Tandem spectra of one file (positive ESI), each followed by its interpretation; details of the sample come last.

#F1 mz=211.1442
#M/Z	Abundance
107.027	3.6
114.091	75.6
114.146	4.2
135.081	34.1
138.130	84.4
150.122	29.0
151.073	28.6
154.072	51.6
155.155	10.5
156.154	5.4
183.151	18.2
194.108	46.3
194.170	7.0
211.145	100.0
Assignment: Tentative composition C11H19N2O2+. Much of the strong signal is not assigned to this ion. Retention 1.7 min.

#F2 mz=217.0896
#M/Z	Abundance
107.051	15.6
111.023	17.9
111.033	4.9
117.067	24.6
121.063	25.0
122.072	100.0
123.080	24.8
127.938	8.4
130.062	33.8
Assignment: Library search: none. Tentative formulas, best first: C10H17O3S+ 0.61. Assuming C10H17O3S+: main product ions: 123.080 C8H11O+, 107.051 C4H11OS+. Retention 1.7 min.

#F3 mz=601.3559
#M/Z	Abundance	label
100.038	50.8
102.090	18.2
110.090	27.2
110.108	8.0
112.038	14.9
125.075	4.5
154.082	15.3	C3H12N3O4+
165.098	69.7	C4H13N4O3+
165.115	21.3	C10H15NO+•
166.086	40.5	C9H12NO2+
181.098	10.7	C9H13N2O2+
183.112	42.4	C9H15N2O2+
183.127	11.9
184.093	100.0	C4H14N3O5+
184.948	5.3
201.121	97.4
201.198	8.7
219.118	56.1	C17H15+
219.133	53.0	C9H19N2O4+
283.135	12.0	C7H19N6O6+
283.198	4.9	C10H27N4O5+
399.210	8.7
401.237	37.4
401.473	6.7
401.487	4.8
601.360	4.1	C27H49N6O9+ precursor
Assignment: Likely deferrioxamine E, O=C1CCC(O)=NCCCCCN(O)C(=O)CCC(O)=NCCCCCN(O)C(=O)CCC(O)=NCCCCCN1O (C27H48N6O9, [M+H]+). (p = 0.78). Retention 1.9 min.
Chance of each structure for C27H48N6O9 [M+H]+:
deferrioxamine E, O=C1CCC(O)=NCCCCCN(O)C(=O)CCC(O)=NCCCCCN(O)C(=O)CCC(O)=NCCCCCN1O 0.78
O=C1CCC(=O)NCCCCCN(O)C(=O)CCC(=O)N(O)CCCCCNC(=O)CCC(=O)N(O)CCCCCN1 (in silico) 0.03
none of these 0.19

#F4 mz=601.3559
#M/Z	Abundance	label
183.114	11.4	C9H15N2O2+
183.132	3.2
201.122	13.7	C9H17N2O3+
283.129	4.0
301.139	2.3
301.885	4.9
366.809	2.0
401.187	4.1
401.242	44.5	C18H33N4O6+
401.298	4.7	C21H41N2O5+
401.470	2.1
401.493	1.9
494.192	2.1
598.880	2.8
601.355	100.0	C27H49N6O9+ precursor
Assignment: [M+H]+ of C27H48N6O9; a weak lead is deferrioxamine E, O=C1CCC(O)=NCCCCCN(O)C(=O)CCC(O)=NCCCCCN(O)C(=O)CCC(O)=NCCCCCN1O or something close to it. Likely class: Macrolactams. (p = 0.60). Retention 1.9 min.
Chance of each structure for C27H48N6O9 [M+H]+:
deferrioxamine E, O=C1CCC(O)=NCCCCCN(O)C(=O)CCC(O)=NCCCCCN(O)C(=O)CCC(O)=NCCCCCN1O 0.39
O=C1CCC(=O)N(O)CCCCCNC(=O)CCC(=O)N(O)CCCCCNC(=O)CC(O)C(=O)NCCCCCN1 (in silico) 0.06
none of these 0.55

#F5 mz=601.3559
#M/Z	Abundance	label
100.042	8.4
102.088	5.5
112.112	34.0	C7H14N+
154.102	6.3
165.103	9.7
166.082	11.4	C4H12N3O4+
167.092	8.4
168.102	14.6	C9H14NO2+
183.112	13.7	C9H15N2O2+
184.093	14.1	C4H14N3O5+
199.914	4.3
201.123	100.0	C9H17N2O3+
202.123	32.1	C13H16NO+
265.117	11.8	C13H17N2O4+
301.152	12.0
383.202	5.0
383.379	6.8
401.132	20.4	C15H21N4O9+
401.238	21.2	C18H33N4O6+
Assignment: [M+H]+ of C27H48N6O9; best candidate, uncertain: deferrioxamine E, O=C1CCC(O)=NCCCCCN(O)C(=O)CCC(O)=NCCCCCN(O)C(=O)CCC(O)=NCCCCCN1O. (p = 0.63). Retention 1.9 min.
Chance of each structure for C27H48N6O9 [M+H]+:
deferrioxamine E, O=C1CCC(O)=NCCCCCN(O)C(=O)CCC(O)=NCCCCCN(O)C(=O)CCC(O)=NCCCCCN1O 0.63
O=C1CCC(=O)NCCCCCN(O)C(=O)CCC(=O)N(O)CCCCCNC(=O)CCC(=O)N(O)CCCCCN1 (in silico) 0.04
O=C1CCC(=O)N(O)CCCCCCNC(=O)CCC(=O)N(O)CCCCNC(=O)CCC(=O)N(O)CCCCCN1 (in silico) 0.03
none of these 0.30

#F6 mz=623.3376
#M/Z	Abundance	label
106.057	5.2
123.006	10.4	C4H4NaO3+
150.077	14.4	C6H8N5+
223.093	9.3
279.217	8.7
319.939	3.4
323.208	6.5
330.179	6.0
405.203	17.8
405.240	1.8
423.217	10.4
433.198	3.1
439.866	2.3
523.313	26.4
523.361	3.3
523.592	6.3
549.339	2.3
551.339	1.6
596.325	5.8	C26H47N5NaO9+ loss of HCN
620.624	2.1
623.338	100.0	C27H48N6NaO9+ precursor
Assignment: [M+Na]+ of C27H48N6O9; a weak lead is deferrioxamine E, O=C1CCC(O)=NCCCCCN(O)C(=O)CCC(O)=NCCCCCN(O)C(=O)CCC(O)=NCCCCCN1O or something close to it. Likely class: Macrolactams. (p = 0.60). Retention 1.9 min.
Chance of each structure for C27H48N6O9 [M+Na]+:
deferrioxamine E, O=C1CCC(O)=NCCCCCN(O)C(=O)CCC(O)=NCCCCCN(O)C(=O)CCC(O)=NCCCCCN1O 0.39
O=C1CCC(=O)N(O)CCCCCNC(=O)CCC(=O)N(O)CCCCCNC(=O)CC(O)C(=O)NCCCCCN1 (in silico) 0.05
O=C1CCC(=O)NCC(O)CCCN(O)C(=O)CCC(=O)NCCCCCN(O)C(=O)CCC(=O)NCCCCCN1 (in silico) 0.04
none of these 0.52

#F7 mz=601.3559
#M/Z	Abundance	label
100.037	8.8
102.091	51.2	C5H12NO+
124.071	46.9
124.118	4.4
137.110	6.7
140.069	8.6	C7H10NO2+
154.091	6.0
165.100	26.0
183.066	23.8
183.113	16.5	C9H15N2O2+
201.123	100.0	C9H17N2O3+
202.124	18.4
265.105	7.3
282.145	4.1	C13H20N3O4+
283.131	32.9
401.228	21.9	C19H33N2O7+
Assignment: Likely deferrioxamine E, O=C1CCC(O)=NCCCCCN(O)C(=O)CCC(O)=NCCCCCN(O)C(=O)CCC(O)=NCCCCCN1O (C27H48N6O9, [M+H]+). (p = 0.78). Retention 1.9 min.
Chance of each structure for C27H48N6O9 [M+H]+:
deferrioxamine E, O=C1CCC(O)=NCCCCCN(O)C(=O)CCC(O)=NCCCCCN(O)C(=O)CCC(O)=NCCCCCN1O 0.78
none of these 0.22

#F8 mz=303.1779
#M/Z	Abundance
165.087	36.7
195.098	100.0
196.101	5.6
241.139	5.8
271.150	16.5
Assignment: The ion is C11H23N6O4+. Retention 2.0 min.

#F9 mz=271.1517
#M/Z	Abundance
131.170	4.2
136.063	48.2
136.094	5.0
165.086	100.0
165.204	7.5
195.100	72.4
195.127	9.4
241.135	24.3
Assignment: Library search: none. Formula: undetermined. Retention 2.0 min.

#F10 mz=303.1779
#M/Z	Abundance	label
109.051	39.2	C4H5N4+
109.107	12.7
153.089	24.5
165.086	100.0
165.097	46.9	C4H13N4O3+
165.128	6.7
210.082	10.9
210.112	4.0
Assignment: Tentative composition C11H23N6O4+. This scan alone may not settle the call. (p = 0.89). Retention 2.0 min.

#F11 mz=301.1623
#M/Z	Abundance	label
163.071	100.0	C5H11N2O4+
164.073	8.0
195.100	7.7
196.092	13.2
207.098	43.3	C8H11N6O+ loss of C3H10O3
225.108	44.9	C8H13N6O2+ loss of C3H8O2
239.121	47.2
239.142	23.9
271.152	9.0	C10H19N6O3+ loss of CH2O
Assignment: Likely formula C11H20N6O4 ([M+H]+, ion C11H21N6O4+). (p = 0.89). Retention 2.1 min.
Chance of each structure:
COCNc1nc(N(CO)COC)nc(N(CO)COC)n1 as [M+H-H2O]+ 0.18
COCNc1nc(NC(C)=O)nc(N(COC)COC)n1 as [M+H]+ 0.07
COCN(CO)c1nc(NCO)nc(N(COC)COC)n1 as [M+H-H2O]+ 0.06
COCNc1nc(N(C)COC)nc(N(C=O)COC)n1 as [M+H]+ 0.04
none of these 0.65

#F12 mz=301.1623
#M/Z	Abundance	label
162.904	5.8
163.074	100.0	C8H9N3O+•
163.122	4.3
163.189	9.8
163.210	14.1
164.076	17.1
Assignment: Likely formula C11H20N6O4 ([M+H]+, ion C11H21N6O4+). This scan alone may not settle the call. (p = 0.88). Retention 2.1 min.
Chance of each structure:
COCNc1nc(N(CO)COC)nc(N(CO)COC)n1 as [M+H-H2O]+ 0.15
COCNc1nc(NC(C)=O)nc(N(COC)COC)n1 as [M+H]+ 0.06
COCN(CO)c1nc(NCO)nc(N(COC)COC)n1 as [M+H-H2O]+ 0.05
COCNc1nc(N(C)COC)nc(N(C=O)COC)n1 as [M+H]+ 0.03
none of these 0.71

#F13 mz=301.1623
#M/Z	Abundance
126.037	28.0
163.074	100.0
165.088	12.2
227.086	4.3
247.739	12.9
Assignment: Likely formula C11H20N6O4 ([M+H]+, ion C11H21N6O4+). This scan alone may not settle the call. (p = 0.88). Retention 2.1 min.
Chance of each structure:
COCNc1nc(N(CO)COC)nc(N(CO)COC)n1 as [M+H-H2O]+ 0.15
COCNc1nc(NC(C)=O)nc(N(COC)COC)n1 as [M+H]+ 0.06
COCN(CO)c1nc(NCO)nc(N(COC)COC)n1 as [M+H-H2O]+ 0.05
COCNc1nc(N(C)COC)nc(N(C=O)COC)n1 as [M+H]+ 0.03
none of these 0.71

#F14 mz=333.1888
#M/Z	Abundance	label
109.051	4.8	C4H5N4+
124.061	5.0
163.072	100.0
164.077	10.4
165.086	6.1	C5H13N2O4+
177.088	23.4	C7H9N6+
Assignment: Likely formula C12H24N6O5 ([M+H]+, ion C12H25N6O5+). This scan alone may not settle the call. (p = 0.91). Retention 2.1 min.
Chance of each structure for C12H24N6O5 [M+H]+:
COCN(COC)c1nc(NCO)nc(N(COC)COC)n1 0.42
COCNc1nc(N(CO)COC)nc(N(COC)COC)n1 0.27
none of these 0.31

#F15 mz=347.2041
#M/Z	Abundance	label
163.073	100.0	C6H7N6+
164.074	6.4
177.087	16.5
207.100	6.3
209.116	6.6
239.124	11.3	C11H17N3O3+•
Assignment: [M+H]+ of C13H26N6O5; best candidate, uncertain: COCNc1nc(N(COC)COC)nc(N(COC)COC)n1. Likely class: Triazines. (p = 0.69). Retention 2.4 min.
Chance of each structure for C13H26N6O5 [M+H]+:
COCNc1nc(N(COC)COC)nc(N(COC)COC)n1 0.69
none of these 0.31

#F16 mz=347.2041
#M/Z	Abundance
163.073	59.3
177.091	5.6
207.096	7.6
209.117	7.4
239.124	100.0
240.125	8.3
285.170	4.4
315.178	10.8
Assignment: The ion is C13H27N6O5+. Retention 2.4 min.

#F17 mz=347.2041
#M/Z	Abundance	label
163.073	100.0	C6H7N6+
164.077	7.3
177.086	11.5	C6H13N2O4+
207.101	5.7
209.115	6.8
239.126	12.9	C11H17N3O3+•
Assignment: [M+H]+ of C13H26N6O5; best candidate, uncertain: COCNc1nc(N(COC)COC)nc(N(COC)COC)n1. Likely class: Triazines. (p = 0.69). Retention 2.4 min.
Chance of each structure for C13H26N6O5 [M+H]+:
COCNc1nc(N(COC)COC)nc(N(COC)COC)n1 0.69
none of these 0.31

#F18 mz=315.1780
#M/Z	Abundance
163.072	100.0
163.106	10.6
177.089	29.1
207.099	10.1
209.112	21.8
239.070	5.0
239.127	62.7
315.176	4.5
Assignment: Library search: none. Tentative formulas, best first: C12H23N6O4+ 0.11. Small ions: 163.106 C6H15N2O3+. Retention 2.4 min.

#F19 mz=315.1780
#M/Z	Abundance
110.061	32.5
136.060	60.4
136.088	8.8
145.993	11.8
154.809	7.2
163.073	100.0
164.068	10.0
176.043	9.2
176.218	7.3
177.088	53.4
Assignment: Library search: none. Formula: undetermined. Small ions: 110.061 C6H8NO+. Retention 2.4 min.

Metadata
Source: Salinispora oceanensis
MS platform: 6520 Quadrupole Time-of-Flight LC/MS
Medium: A1 medium
Extract: ethyl acetate
Strain: CNT_403
Time: day 12
Setting: isolation site: Fiji
Project: Salinispora chemotyping project
Repository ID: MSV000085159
